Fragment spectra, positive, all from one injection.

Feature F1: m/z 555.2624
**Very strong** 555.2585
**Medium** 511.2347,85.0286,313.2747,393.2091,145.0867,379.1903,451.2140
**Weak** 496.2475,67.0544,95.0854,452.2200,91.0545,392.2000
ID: Neutral losses: C6H10O5 to 393.2091. Fragments with one fitting formula: 145.0867 C7H13O3+, 95.0854 C7H11+, 91.0545 C7H7+, 85.0286 C4H5O2+, 67.0544 C5H7+. Often a marker: 91.0545 (benzyl or tropylium); isomers are possible. Observed at 6.5 min.

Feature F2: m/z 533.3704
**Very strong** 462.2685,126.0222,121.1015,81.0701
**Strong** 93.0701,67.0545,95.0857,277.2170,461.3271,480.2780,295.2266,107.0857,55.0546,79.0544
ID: Fragments with one fitting formula: 121.1015 C9H13+, 107.0857 C8H11+, 95.0857 C7H11+, 93.0701 C7H9+, 81.0701 C6H9+, 79.0544 C6H7+, 67.0545 C5H7+, 55.0546 C4H7+. Observed at 6.2 min.

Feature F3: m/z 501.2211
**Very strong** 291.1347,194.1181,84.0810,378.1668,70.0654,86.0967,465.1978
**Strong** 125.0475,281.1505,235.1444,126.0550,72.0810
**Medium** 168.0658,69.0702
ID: Fragments with one fitting formula: 168.0658 C8H10NO3+, 126.0550 C6H8NO2+, 86.0967 C5H12N+, 84.0810 C5H10N+, 72.0810 C4H10N+, 70.0654 C4H8N+, 69.0702 C5H9+. Often a marker: 86.0967 (leucine or isoleucine immonium), 84.0810 (lysine or pipecolate immonium), 70.0654 (proline immonium); isomers are possible. Tentative formulas, best first: C21H33N4O10+ (100% of fragment height). Observed at 4.3 min.

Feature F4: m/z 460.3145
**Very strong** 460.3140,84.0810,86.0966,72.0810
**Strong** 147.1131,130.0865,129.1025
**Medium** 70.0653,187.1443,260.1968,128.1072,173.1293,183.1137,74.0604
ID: Ion C21H42N5O6+, likely [M+H]+ of C21H41N5O6; structure open. Class: Polypeptides. Observed at 2.9 min.
Ranked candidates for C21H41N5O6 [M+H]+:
- CC(C)CC(N)C(=O)NC(C(=O)NC(C(=O)NC(CCCCN)C(=O)O)C(C)C)C(C)O (in silico) 6%
- CC(C)CC(NC(=O)C(NC(=O)C(N)C(C)C)C(C)O)C(=O)NC(CCCCN)C(=O)O (in silico) 4%
- none of these 90%
Peak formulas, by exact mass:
- 70.0653 = C4H8N+
- 72.0810 = C4H10N+
- 74.0604 = C3H8NO+
- 84.0810 = C5H10N+
- 86.0966 = C5H12N+
- 128.1072 = C7H14NO+
- 129.1025 = C6H13N2O+
- 130.0865 = C6H12NO2+
- 147.1131 = C6H15N2O2+
- 173.1293 = C8H17N2O2+
- 183.1137 = C9H15N2O2+
- 187.1443 = C9H19N2O2+
- 260.1968 = C12H26N3O3+
- 460.3140 = C21H42N5O6+ precursor

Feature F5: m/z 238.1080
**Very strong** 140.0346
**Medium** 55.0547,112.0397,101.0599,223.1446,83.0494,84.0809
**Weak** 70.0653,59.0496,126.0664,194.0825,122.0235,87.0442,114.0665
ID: Ion C12H16NO4+, likely [M+H]+ of C12H15NO4; structure open. Observed at 1.5 min.
Peak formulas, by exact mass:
- 55.0547 = C4H7+
- 59.0496 = C3H7O+
- 70.0653 = C4H8N+
- 83.0494 = C5H7O+
- 84.0809 = C5H10N+
- 101.0599 = C5H9O2+
- 112.0397 = C5H6NO2+
- 140.0346 = C6H6NO3+ (C6H10O lost)

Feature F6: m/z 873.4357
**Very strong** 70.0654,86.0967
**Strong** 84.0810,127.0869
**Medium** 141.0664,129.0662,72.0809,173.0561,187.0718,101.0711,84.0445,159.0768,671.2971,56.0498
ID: Ion formula probably C36H61N10O15+. Observed at 4.1 min.
Peak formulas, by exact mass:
- 56.0498 = C3H6N+
- 70.0654 = C4H8N+
- 72.0809 = C4H10N+
- 84.0445 = C4H6NO+
- 84.0810 = C5H10N+
- 86.0967 = C5H12N+
- 101.0711 = C4H9N2O+
- 127.0869 = C6H11N2O+
- 129.0662 = C5H9N2O2+
- 141.0664 = C6H9N2O2+
- 159.0768 = C6H11N2O3+
- 173.0561 = C6H9N2O4+
- 187.0718 = C7H11N2O4+
- 671.2971 = C22H43N10O14+

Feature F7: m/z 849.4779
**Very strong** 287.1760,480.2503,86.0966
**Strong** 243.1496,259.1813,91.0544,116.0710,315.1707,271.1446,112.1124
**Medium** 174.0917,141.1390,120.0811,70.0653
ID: Ion formula probably C45H65N6O10+. Observed at 6.7 min.
Peak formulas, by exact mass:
- 70.0653 = C4H8N+
- 86.0966 = C5H12N+
- 91.0544 = C7H7+
- 112.1124 = C7H14N+
- 116.0710 = C5H10NO2+
- 120.0811 = C8H10N+
- 141.1390 = C8H17N2+
- 174.0917 = C11H12NO+
- 243.1496 = C15H19N2O+
- 259.1813 = C16H23N2O+
- 271.1446 = C16H19N2O2+
- 287.1760 = C17H23N2O2+
- 315.1707 = C18H23N2O3+
- 480.2503 = C27H34N3O5+

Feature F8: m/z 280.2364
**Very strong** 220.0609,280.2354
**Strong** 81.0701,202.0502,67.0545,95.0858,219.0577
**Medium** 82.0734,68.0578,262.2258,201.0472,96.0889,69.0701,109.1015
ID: Ion formula probably C18H31O2+. The selected precursor is its M+1 isotope peak. Observed at 8.0 min.

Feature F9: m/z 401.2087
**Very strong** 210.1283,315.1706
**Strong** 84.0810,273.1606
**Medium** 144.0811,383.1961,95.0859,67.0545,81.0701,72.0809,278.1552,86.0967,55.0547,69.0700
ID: Ion formula probably C22H29N2O5+. Observed at 5.7 min.
Peak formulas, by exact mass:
- 55.0547 = C4H7+
- 67.0545 = C5H7+
- 69.0700 = C5H9+
- 72.0809 = C4H10N+
- 81.0701 = C6H9+
- 84.0810 = C5H10N+
- 86.0967 = C5H12N+
- 95.0859 = C7H11+
- 144.0811 = C10H10N+
- 210.1283 = C15H16N+
- 273.1606 = C16H21N2O2+
- 278.1552 = C19H20NO+
- 315.1706 = C18H23N2O3+ (C4H6O2 lost)
- 383.1961 = C22H27N2O4+ (H2O lost)

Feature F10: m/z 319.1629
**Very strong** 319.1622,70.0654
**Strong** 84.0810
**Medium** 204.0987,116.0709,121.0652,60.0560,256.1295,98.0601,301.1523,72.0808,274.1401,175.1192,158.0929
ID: Ion C12H23N4O6+, likely [M+H]+ of C12H22N4O6; structure open. Observed at 1.1 min.
Peak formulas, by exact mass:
- 70.0654 = C4H8N+
- 72.0808 = C4H10N+
- 84.0810 = C5H10N+
- 98.0601 = C5H8NO+
- 116.0709 = C5H10NO2+
- 121.0652 = C8H9O+
- 158.0929 = C6H12N3O2+
- 175.1192 = C6H15N4O2+
- 204.0987 = C7H14N3O4+
- 256.1295 = C11H18N3O4+ (CH5NO2 lost)
- 274.1401 = C11H20N3O5+ (CH3NO lost)
- 301.1523 = C12H21N4O5+ (H2O lost)
- 319.1622 = C12H23N4O6+ precursor

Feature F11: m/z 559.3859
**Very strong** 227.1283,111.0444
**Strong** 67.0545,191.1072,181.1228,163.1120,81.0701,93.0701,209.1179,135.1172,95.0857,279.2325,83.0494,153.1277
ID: Fragments with one fitting formula: 163.1120 C11H15O+, 153.1277 C10H17O+, 135.1172 C10H15+, 111.0444 C6H7O2+, 95.0857 C7H11+, 93.0701 C7H9+, 83.0494 C5H7O+, 81.0701 C6H9+, 67.0545 C5H7+. Observed at 6.5 min.

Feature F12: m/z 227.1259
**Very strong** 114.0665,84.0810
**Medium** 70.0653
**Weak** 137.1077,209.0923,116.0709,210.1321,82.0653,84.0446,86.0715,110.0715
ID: [2M+H]+ of C4H7N3O; best candidate, uncertain: Creatinine, CN1CC(=O)NC1=N. Another ion of the same compound would help confirm this. Observed at 1.1 min.
Peak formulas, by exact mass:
- 70.0653 = C4H8N+
- 84.0810 = C5H10N+
- 114.0665 = C4H8N3O+

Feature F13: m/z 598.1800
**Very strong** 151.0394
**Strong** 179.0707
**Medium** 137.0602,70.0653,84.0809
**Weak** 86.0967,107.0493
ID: Ion formula probably C26H32NO15+. Observed at 4.5 min.
Peak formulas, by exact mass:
- 137.0602 = C8H9O2+
- 151.0394 = C8H7O3+
- 179.0707 = C10H11O3+

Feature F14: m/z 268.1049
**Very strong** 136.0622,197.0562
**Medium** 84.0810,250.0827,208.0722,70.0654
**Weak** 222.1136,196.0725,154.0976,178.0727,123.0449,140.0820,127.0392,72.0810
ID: [M+H]+ of C10H13N5O4; best candidate, uncertain: Adenosine, Nc1ncnc2c1ncn2C1OC(CO)C(O)C1O. Class: Purine nucleosides. Observed at 1.6 min.
Ranked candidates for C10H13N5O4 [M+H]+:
- Adenosine, Nc1ncnc2c1ncn2C1OC(CO)C(O)C1O 66%
- none of these 34%
Peak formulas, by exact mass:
- 70.0654 = C4H8N+
- 84.0810 = C5H10N+
- 136.0622 = C5H6N5+
- 196.0725 = C8H10N3O3+ (C2H4N2O lost)
- 197.0562 = C8H9N2O4+ (C2H5N3 lost)
- 208.0722 = C9H10N3O3+ (CH4N2O lost)

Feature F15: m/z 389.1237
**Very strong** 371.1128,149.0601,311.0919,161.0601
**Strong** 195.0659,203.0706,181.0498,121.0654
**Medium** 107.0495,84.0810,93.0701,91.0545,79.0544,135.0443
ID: Possibly a dimer of the ion at 195.0659. Neutral losses: H2O to 371.1128. Fragments with one fitting formula: 121.0654 C8H9O+, 107.0495 C7H7O+, 93.0701 C7H9+, 91.0545 C7H7+, 84.0810 C5H10N+, 79.0544 C6H7+. Often a marker: 91.0545 (benzyl or tropylium), 84.0810 (lysine or pipecolate immonium); isomers are possible. Tentative formulas, best first: C14H22N4O7P+ (100% of fragment height). Observed at 4.8 min.

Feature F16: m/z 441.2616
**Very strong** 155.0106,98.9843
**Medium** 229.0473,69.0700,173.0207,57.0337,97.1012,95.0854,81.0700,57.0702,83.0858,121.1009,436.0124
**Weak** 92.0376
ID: A weak lead: LPG O-14:1, C20H41O8P, [M+H]+. Observed at 9.3 min.
Peak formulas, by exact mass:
- 57.0337 = C3H5O+
- 57.0702 = C4H9+
- 69.0700 = C5H9+
- 81.0700 = C6H9+
- 83.0858 = C6H11+
- 95.0854 = C7H11+
- 97.1012 = C7H13+
- 98.9843 = H4O4P+
- 121.1009 = C9H13+
- 155.0106 = C3H8O5P+
- 173.0207 = C3H10O6P+
- 229.0473 = C6H14O7P+

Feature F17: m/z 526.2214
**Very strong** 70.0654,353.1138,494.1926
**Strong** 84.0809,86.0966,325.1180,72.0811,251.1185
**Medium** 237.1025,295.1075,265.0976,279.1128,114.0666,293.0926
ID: Ion formula probably C27H32N3O8+. Observed at 4.4 min.
Peak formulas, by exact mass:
- 70.0654 = C4H8N+
- 72.0811 = C4H10N+
- 84.0809 = C5H10N+
- 86.0966 = C5H12N+
- 114.0666 = C4H8N3O+
- 237.1025 = C15H13N2O+
- 251.1185 = C16H15N2O+
- 265.0976 = C16H13N2O2+
- 279.1128 = C17H15N2O2+
- 293.0926 = C17H13N2O3+
- 295.1075 = C17H15N2O3+
- 325.1180 = C18H17N2O4+
- 353.1138 = C19H17N2O5+
- 494.1926 = C26H28N3O7+ (CH4O lost)

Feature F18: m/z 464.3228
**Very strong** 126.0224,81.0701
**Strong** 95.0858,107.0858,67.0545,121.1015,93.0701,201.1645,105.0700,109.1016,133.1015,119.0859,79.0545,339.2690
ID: Ion C23H46NO8+, likely [M+NH4]+ of C23H42O8; structure open. Observed at 5.9 min.
Peak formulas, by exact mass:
- 67.0545 = C5H7+
- 79.0545 = C6H7+
- 81.0701 = C6H9+
- 93.0701 = C7H9+
- 95.0858 = C7H11+
- 105.0700 = C8H9+
- 107.0858 = C8H11+
- 109.1016 = C8H13+
- 119.0859 = C9H11+
- 121.1015 = C9H13+
- 133.1015 = C10H13+
- 201.1645 = C15H21+

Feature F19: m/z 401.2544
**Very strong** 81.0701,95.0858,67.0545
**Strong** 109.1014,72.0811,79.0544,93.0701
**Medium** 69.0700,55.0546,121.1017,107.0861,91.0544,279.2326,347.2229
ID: Neutral losses: 3 H2O to 347.2229. Fragments with one fitting formula: 121.1017 C9H13+, 109.1014 C8H13+, 107.0861 C8H11+, 95.0858 C7H11+, 93.0701 C7H9+, 91.0544 C7H7+, 81.0701 C6H9+, 79.0544 C6H7+, 72.0811 C4H10N+, 69.0700 C5H9+, 67.0545 C5H7+, 55.0546 C4H7+. Often a marker: 91.0544 (benzyl or tropylium); isomers are possible. Observed at 5.5 min.

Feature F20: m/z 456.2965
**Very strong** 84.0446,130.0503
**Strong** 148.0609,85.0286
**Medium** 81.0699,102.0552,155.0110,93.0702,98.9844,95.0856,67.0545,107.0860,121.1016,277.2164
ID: Ion C24H42NO7+, likely [M+H]+ of C24H41NO7; structure open. Observed at 6.0 min.
Ranked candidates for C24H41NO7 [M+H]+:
- COC(=O)CCCCCCCC=CCCCCCCCC(=O)NC(CCC(=O)O)C(=O)O (in silico) 6%
- none of these 94%
Peak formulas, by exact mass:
- 67.0545 = C5H7+
- 81.0699 = C6H9+
- 84.0446 = C4H6NO+
- 85.0286 = C4H5O2+
- 93.0702 = C7H9+
- 95.0856 = C7H11+
- 102.0552 = C4H8NO2+
- 107.0860 = C8H11+
- 121.1016 = C9H13+
- 130.0503 = C5H8NO3+
- 148.0609 = C5H10NO4+
- 277.2164 = C18H29O2+

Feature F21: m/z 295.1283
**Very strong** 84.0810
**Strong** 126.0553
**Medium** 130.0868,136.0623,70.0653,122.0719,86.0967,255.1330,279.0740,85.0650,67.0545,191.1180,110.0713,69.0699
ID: Fragments with one fitting formula: 136.0623 C5H6N5+, 130.0868 C6H12NO2+, 126.0553 C6H8NO2+, 110.0713 C5H8N3+, 86.0967 C5H12N+, 85.0650 C5H9O+, 84.0810 C5H10N+, 70.0653 C4H8N+, 69.0699 C5H9+, 67.0545 C5H7+. Often a marker: 136.0623 (protonated adenine), 84.0810 (lysine or pipecolate immonium), 70.0653 (proline immonium); isomers are possible. Observed at 3.0 min.

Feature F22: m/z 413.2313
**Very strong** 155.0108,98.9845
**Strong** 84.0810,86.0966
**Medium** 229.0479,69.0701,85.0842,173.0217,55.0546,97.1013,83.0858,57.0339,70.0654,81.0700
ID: Fragments with one fitting formula: 97.1013 C7H13+, 86.0966 C5H12N+, 84.0810 C5H10N+, 83.0858 C6H11+, 81.0700 C6H9+, 70.0654 C4H8N+, 69.0701 C5H9+, 57.0339 C3H5O+, 55.0546 C4H7+. Often a marker: 86.0966 (leucine or isoleucine immonium), 84.0810 (lysine or pipecolate immonium); isomers are possible. Observed at 7.1 min.

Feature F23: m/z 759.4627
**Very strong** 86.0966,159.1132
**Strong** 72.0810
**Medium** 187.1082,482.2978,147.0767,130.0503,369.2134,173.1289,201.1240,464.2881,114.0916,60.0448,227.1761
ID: Fragments with one fitting formula: 173.1289 C8H17N2O2+, 159.1132 C7H15N2O2+, 147.0767 C5H11N2O3+, 130.0503 C5H8NO3+, 114.0916 C6H12NO+, 86.0966 C5H12N+, 72.0810 C4H10N+, 60.0448 C2H6NO+. Often a marker: 86.0966 (leucine or isoleucine immonium); isomers are possible. Observed at 4.6 min.

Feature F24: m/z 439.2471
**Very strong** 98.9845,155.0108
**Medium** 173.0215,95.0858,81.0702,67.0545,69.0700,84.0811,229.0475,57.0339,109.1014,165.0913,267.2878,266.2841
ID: Fragments with one fitting formula: 109.1014 C8H13+, 95.0858 C7H11+, 84.0811 C5H10N+, 81.0702 C6H9+, 69.0700 C5H9+, 67.0545 C5H7+, 57.0339 C3H5O+. Observed at 7.6 min.

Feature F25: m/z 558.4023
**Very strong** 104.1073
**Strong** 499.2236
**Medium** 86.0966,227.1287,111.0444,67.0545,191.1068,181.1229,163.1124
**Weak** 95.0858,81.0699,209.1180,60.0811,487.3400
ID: Tentative formulas, best first: C30H56NO8+ (87% of fragment height). If C30H56NO8+: peaks explained: 227.1287 C12H19O4+, 209.1180 C12H17O3+, 191.1068 C12H15O2+, 181.1229 C11H17O2+, 163.1124 C11H15O+, 111.0444 C6H7O2+, 95.0858 C7H11+, 81.0699 C6H9+, 67.0545 C5H7+. Observed at 7.2 min.

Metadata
Organism or sample type: Mus musculus
Mass spectrometer: Q Exactive
Run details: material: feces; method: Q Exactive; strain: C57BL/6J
Data set: Hyperglycemic Gut Antibiotic Resilience
Keywords: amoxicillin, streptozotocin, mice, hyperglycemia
